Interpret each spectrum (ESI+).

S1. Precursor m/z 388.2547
[89.0550,15]
[95.0805,6]
[133.0825,33]
[149.0887,6]
[163.1012,5]
[165.1247,5]
[177.1112,19] C8H17O4+
[207.1363,37] C13H19O2+
[208.1431,8]
[221.1384,5]
[371.2269,100] C16H35O9+ loss of NH3
[372.2294,17]
[373.2296,8]
[388.2560,18] precursor
Best ion formula, uncertain: C16H38NO9+. This ion alone may not settle the call. RT = 143 s

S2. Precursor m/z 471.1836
[167.0685,5]
[179.0570,3]
[185.0382,5]
[207.0618,3] C9H12NaO4+
[209.0762,12] C9H14NaO4+
[234.0876,6]
[243.0839,9]
[256.0700,3]
[283.1535,6] C15H23O5+
[322.1078,4]
[451.1322,3]
[468.2354,3]
[469.2083,6]
[471.1857,100] precursor
Best ion formula, uncertain: C20H32NaO11+. This spectrum alone may not be enough to confirm it. RT = 143 s.
Chance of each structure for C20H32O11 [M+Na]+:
- COc1cc(OC(CO)COC2OC(CO)C(O)C(O)C2O)c(OC)cc1CCCO, p=0.12
- COc1cc(CCCO)cc(OC)c1OC(CO)COC1OC(CO)C(O)C(O)C1O (in silico), p=0.08
- other, p=0.80

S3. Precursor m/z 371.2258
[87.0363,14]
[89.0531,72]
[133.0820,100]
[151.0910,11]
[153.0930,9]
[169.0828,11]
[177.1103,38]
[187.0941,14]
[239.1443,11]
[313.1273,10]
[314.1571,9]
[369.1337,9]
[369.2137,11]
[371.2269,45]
Composition C16H35O9+; not identified further. A better scan would help confirm this. Some main peaks are unassigned, so the spectrum may be mixed. RT = 144 s

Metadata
Source: Homo sapiens
Acquired on: maXis
Study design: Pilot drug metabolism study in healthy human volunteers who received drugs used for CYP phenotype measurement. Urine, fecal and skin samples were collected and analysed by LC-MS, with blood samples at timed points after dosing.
Material: skin
Clinical group: healthy
Title: DrugMetabolism
Keywords: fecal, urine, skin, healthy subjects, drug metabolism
